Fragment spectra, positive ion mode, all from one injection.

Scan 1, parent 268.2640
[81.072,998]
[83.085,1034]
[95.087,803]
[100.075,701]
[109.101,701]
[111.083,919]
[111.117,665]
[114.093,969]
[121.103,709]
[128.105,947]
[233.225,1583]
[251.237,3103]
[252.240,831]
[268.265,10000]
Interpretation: Best ion formula, uncertain: C17H34NO+. Observed at 9.8 min.

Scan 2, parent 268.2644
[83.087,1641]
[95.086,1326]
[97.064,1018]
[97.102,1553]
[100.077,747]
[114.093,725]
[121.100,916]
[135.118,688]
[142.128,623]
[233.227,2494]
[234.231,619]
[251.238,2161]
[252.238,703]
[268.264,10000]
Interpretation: Likely the lipid FA 17:1 amide (C17H33NO, [M+H]+). Estimated probability 0.74. Observed at 9.8 min.
Assigned peaks: 268.264: C17H34NO+ (precursor); 251.238: C17H31O+; 233.227: C17H29+; 135.118: C10H15+; 114.093: C6H12NO+; 100.077: C5H10NO+; 97.102: C7H13+; 95.086: C7H11+; 83.087: C6H11+

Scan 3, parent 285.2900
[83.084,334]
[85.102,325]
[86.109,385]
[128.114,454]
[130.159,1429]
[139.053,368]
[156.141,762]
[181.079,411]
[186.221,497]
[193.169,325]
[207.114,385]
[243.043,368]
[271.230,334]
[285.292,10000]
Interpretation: Best ion formula, uncertain: C17H37N2O+. Observed at 9.8 min.

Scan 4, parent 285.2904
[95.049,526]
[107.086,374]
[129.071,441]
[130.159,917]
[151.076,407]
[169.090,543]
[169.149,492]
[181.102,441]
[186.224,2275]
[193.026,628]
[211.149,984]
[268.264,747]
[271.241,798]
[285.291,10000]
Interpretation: Composition C17H37N2O+; not identified further. A better scan would help confirm this. Observed at 9.8 min.

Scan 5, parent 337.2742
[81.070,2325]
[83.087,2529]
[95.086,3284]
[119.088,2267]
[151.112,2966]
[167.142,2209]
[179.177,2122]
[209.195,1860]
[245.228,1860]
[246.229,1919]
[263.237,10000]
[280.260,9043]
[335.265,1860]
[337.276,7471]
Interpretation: Composition C21H37O3+; not identified further. Observed at 9.8 min.

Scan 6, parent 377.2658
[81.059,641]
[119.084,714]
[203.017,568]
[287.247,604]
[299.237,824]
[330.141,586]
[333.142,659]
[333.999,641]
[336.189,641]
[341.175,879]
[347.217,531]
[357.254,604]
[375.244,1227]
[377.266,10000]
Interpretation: Composition C21H38NaO4+; not identified further. Another ion of the same compound would help confirm this. Observed at 9.8 min.

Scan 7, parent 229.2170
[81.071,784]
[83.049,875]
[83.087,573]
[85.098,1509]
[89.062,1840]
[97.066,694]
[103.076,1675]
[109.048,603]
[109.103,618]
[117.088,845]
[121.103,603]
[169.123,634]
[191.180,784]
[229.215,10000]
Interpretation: Fragments with one fitting formula: 83.087 C6H11+. No formula scored well. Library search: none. Observed at 9.9 min.

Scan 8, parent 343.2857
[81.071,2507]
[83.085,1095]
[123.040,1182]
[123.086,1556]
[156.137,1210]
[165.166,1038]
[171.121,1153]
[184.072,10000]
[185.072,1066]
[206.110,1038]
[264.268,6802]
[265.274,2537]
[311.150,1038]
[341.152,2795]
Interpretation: Fragments with one fitting formula: 83.085 C6H11+, 81.071 C6H9+. No formula scored well. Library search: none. Observed at 9.9 min.

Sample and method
Source: Mus musculus
Instrument: maXis 4G
Preparation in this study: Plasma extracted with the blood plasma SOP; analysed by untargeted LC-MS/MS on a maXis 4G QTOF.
Group: specific-pathogen-free mouse
Study: Nobel twin study blood plasma
Keywords: blood, serum, twins, NAFLD, Cirrhosis
